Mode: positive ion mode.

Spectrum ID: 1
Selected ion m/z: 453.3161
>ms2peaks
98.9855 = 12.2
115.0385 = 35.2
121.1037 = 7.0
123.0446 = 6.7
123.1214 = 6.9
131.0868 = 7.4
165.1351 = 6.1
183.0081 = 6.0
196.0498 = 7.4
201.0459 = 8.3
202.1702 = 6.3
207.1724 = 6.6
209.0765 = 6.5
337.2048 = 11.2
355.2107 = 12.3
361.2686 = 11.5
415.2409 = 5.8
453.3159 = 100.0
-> Best ion formula, uncertain: C24H46NaO6+. A better scan would help confirm this. Observed at 6.9 min.

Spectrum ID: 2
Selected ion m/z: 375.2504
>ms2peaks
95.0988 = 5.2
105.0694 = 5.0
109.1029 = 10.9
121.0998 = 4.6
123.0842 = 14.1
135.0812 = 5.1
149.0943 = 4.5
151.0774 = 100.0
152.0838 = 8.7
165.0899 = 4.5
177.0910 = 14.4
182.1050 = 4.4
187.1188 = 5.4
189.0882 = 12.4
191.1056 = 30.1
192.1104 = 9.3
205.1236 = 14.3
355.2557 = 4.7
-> Best ion formula, uncertain: C23H35O4+. A better scan would help confirm this. Some main peaks are unassigned, so the spectrum may be mixed. Observed at 7.0 min.

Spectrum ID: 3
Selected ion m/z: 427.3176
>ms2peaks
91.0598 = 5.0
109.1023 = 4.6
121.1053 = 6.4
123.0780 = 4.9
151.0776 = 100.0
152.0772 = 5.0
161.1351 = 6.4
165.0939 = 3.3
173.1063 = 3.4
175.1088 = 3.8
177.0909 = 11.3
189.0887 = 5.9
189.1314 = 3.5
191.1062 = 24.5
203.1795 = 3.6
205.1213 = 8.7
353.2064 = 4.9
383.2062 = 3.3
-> Best ion formula, uncertain: C28H43O3+. Some main peaks are unassigned, so the spectrum may be mixed. Observed at 7.4 min.

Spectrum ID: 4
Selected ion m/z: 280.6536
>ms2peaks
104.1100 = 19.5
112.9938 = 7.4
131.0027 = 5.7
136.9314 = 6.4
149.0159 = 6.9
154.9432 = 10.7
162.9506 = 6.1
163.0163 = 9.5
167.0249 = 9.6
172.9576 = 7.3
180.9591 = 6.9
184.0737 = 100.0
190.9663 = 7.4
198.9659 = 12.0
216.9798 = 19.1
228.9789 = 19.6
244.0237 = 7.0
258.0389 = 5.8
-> Reads as inorganic or metal-containing ion. A better scan would help confirm this. Observed at 6.8 min.

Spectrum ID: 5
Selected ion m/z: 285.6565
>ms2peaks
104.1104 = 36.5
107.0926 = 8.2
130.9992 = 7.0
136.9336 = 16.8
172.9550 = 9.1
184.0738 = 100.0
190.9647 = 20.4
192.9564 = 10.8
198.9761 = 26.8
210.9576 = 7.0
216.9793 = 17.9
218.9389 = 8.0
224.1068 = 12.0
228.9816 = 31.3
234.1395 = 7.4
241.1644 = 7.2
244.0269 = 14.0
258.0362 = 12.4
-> Reads as inorganic or metal-containing ion. A better scan would help confirm this. Observed at 6.6 min.

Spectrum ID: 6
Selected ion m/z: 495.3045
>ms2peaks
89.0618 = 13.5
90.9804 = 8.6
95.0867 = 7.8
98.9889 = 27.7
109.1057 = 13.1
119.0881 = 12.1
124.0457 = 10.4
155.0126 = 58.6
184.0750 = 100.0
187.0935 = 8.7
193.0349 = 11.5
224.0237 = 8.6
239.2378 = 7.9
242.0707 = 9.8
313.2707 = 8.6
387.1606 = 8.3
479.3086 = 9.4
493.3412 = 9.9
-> Small ions: 95.0867 C7H11+. Observed at 7.1 min.

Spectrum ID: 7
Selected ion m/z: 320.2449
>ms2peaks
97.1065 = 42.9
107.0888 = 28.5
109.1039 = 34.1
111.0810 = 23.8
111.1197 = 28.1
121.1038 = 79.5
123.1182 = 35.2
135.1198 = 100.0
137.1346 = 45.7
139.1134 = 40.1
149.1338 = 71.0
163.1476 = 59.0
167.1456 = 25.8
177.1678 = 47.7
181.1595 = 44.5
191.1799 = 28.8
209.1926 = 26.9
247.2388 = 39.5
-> Not annotated. Observed at 7.4 min.

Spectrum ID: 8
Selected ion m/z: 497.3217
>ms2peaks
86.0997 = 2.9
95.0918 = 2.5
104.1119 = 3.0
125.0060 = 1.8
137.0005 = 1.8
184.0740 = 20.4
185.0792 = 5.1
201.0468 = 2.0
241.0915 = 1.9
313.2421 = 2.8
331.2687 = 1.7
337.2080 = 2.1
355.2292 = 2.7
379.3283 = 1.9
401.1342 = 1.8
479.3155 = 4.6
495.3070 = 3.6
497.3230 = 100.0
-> Losses from the precursor: H2O to 479.3155. Observed at 7.0 min.

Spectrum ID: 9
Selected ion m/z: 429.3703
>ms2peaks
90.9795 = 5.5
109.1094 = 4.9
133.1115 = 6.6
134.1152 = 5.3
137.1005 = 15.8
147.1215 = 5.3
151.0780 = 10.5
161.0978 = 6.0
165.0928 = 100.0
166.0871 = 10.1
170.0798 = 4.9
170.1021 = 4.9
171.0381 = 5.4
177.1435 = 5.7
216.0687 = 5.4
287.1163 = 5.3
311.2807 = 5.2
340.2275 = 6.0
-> Composition C29H49O2+; not identified further. Some main peaks are unassigned, so the spectrum may be mixed. Observed at 7.5 min.

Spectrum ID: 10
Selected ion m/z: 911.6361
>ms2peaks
465.2893 = 2.5
466.3028 = 11.9 [C28H43NaO4+•]
467.3105 = 100.0 [C28H44NaO4+]
468.3142 = 34.0
469.3188 = 3.3
-> Best ion formula, uncertain: C56H88NaO8+. Observed at 7.3 min.

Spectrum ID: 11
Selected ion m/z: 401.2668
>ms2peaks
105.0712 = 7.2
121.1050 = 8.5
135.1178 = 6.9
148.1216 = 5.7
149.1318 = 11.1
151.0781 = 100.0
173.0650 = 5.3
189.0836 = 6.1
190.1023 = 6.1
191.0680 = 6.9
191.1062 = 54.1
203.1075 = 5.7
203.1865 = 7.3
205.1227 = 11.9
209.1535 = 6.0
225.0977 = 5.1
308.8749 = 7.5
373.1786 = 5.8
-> Likely formula C25H36O4 ([M+H]+, ion C25H37O4+). Some main peaks are unassigned, so the spectrum may be mixed. Observed at 7.3 min.

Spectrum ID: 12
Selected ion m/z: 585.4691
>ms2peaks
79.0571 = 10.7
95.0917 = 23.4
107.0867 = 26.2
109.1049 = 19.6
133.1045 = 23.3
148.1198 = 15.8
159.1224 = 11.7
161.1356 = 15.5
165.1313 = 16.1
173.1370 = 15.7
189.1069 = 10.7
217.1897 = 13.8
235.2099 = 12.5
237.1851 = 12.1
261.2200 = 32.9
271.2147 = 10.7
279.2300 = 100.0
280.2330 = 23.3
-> Best ion formula, uncertain: C34H65O7+. A better scan would help confirm this. Some main peaks are unassigned, so the spectrum may be mixed. Observed at 7.6 min.

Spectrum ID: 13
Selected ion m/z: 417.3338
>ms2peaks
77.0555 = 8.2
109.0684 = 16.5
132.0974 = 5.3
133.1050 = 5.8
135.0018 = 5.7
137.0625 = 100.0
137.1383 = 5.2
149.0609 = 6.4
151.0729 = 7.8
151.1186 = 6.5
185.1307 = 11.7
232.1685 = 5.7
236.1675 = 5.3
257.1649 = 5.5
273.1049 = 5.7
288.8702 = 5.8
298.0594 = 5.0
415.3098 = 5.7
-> Best ion formula, uncertain: C27H45O3+. Some main peaks are unassigned, so the spectrum may be mixed. Observed at 7.7 min.

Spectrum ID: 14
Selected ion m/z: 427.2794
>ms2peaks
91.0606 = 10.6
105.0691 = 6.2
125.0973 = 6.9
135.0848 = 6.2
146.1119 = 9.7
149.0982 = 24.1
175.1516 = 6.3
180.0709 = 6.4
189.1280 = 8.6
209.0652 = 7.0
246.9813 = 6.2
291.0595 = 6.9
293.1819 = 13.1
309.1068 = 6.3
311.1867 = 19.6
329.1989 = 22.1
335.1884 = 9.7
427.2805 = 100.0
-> Composition C25H40NaO4+; not identified further. This ion alone may not settle the call. Observed at 6.8 min.

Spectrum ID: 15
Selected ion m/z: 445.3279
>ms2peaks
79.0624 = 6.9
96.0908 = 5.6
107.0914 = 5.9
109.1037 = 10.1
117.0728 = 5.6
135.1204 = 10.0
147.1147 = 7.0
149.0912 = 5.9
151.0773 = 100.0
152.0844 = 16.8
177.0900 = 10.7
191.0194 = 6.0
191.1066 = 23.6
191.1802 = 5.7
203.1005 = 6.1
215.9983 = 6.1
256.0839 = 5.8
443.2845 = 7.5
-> Best ion formula, uncertain: C28H45O4+. Some main peaks are unassigned, so the spectrum may be mixed. Observed at 7.4 min.

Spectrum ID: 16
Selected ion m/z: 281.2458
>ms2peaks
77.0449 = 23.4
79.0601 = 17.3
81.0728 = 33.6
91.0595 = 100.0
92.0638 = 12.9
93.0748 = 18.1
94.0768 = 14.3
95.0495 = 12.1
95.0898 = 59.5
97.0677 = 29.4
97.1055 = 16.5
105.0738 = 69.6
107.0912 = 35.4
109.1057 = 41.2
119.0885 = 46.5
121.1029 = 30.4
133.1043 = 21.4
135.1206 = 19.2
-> Composition C18H33O2+; not identified further. A better scan would help confirm this. Some main peaks are unassigned, so the spectrum may be mixed. Observed at 6.9 min.

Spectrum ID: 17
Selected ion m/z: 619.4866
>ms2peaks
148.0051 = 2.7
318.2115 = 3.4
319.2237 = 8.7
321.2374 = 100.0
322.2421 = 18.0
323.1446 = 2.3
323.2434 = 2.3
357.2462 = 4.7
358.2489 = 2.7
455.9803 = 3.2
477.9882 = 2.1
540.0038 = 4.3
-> Best ion formula, uncertain: C36H68NaO6+. A better scan would help confirm this. Observed at 6.9 min.

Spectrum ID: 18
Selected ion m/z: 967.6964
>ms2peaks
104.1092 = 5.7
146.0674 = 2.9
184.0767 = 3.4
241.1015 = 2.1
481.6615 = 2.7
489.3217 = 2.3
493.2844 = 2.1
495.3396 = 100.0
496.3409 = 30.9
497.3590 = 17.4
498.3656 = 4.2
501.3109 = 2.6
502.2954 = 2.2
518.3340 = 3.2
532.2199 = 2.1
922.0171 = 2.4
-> Composition C60H96NaO8+; not identified further. A better scan would help confirm this. Observed at 6.7 min.

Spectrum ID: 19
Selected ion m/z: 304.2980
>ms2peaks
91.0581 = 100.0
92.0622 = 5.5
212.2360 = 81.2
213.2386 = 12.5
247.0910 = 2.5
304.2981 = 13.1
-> Composition C21H38N+; not identified further. A better scan would help confirm this. Some main peaks are unassigned, so the spectrum may be mixed. Observed at 6.9 min.

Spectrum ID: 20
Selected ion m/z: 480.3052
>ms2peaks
104.1114 = 44.1
135.1202 = 39.6
149.0956 = 25.5 [C10H13O+]
151.0769 = 39.4 [C9H11O2+]
153.0557 = 25.5 [C8H9O3+]
155.0170 = 21.5
184.0742 = 51.9 [C5H15NO4P+]
201.1620 = 20.2
203.1416 = 21.5
233.1903 = 38.0 [C16H25O+]
306.2771 = 41.5
307.2744 = 24.5
308.2954 = 74.5 [C20H38NO+]
339.2896 = 100.0 [C21H39O3+]
353.1970 = 28.2
398.2675 = 24.2 [C18H41NO6P+ (C5H6O lost)]
435.2399 = 22.6
437.2624 = 22.1
-> Best ion formula, uncertain: C23H47NO7P+. Likely class: Glycerophospholipids. Observed at 6.7 min.

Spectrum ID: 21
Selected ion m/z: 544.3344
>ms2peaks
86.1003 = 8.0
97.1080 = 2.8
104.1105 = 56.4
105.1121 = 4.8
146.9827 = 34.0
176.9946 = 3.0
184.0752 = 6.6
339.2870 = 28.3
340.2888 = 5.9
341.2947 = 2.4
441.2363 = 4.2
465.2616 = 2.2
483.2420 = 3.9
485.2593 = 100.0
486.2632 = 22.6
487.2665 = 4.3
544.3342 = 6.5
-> Composition C26H52NNaO7P+; not identified further. Observed at 6.7 min.

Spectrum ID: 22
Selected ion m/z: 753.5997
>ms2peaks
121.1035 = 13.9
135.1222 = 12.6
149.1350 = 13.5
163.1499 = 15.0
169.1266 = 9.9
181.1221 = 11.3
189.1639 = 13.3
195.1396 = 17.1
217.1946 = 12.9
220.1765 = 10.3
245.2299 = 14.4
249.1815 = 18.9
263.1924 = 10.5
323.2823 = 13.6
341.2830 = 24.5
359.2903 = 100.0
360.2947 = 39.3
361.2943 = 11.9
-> Composition C48H81O6+; not identified further. Some main peaks are unassigned, so the spectrum may be mixed. Observed at 7.2 min.

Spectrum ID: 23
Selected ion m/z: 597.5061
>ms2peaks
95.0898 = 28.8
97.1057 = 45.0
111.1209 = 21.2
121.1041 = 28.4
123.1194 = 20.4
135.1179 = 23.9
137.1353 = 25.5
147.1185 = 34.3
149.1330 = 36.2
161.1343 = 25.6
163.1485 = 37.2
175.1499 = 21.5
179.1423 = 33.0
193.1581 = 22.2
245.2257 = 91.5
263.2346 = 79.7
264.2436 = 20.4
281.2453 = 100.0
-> Best ion formula, uncertain: C36H69O6+. This ion alone may not settle the call. Observed at 6.9 min.

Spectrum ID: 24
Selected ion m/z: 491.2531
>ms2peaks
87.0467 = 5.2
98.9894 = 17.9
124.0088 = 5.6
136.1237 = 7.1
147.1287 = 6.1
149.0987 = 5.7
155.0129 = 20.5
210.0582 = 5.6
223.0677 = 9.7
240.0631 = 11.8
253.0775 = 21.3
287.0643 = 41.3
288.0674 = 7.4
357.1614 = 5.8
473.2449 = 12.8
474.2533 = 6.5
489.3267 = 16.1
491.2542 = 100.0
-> Losses from the precursor: H2O to 473.2449. Observed at 6.8 min.

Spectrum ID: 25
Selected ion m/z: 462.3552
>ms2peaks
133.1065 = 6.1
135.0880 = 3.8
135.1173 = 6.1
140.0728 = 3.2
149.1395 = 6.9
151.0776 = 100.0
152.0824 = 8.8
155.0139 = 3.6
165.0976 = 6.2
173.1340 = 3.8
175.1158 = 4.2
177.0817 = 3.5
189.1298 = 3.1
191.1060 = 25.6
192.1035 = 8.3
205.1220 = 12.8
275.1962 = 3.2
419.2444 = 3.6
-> Composition C28H48NO4+; not identified further. Some main peaks are unassigned, so the spectrum may be mixed. Observed at 7.4 min.

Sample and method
Organism: Mus musculus
Mass spectrometer: maXis 4G
Treatment: phenylalanocholic, leucocholic and tyrosocholic acid gavage
Time: time point 3
Material: feces
Extract: methanol-water (7:3)
Data set: Bile acids gavage experiment
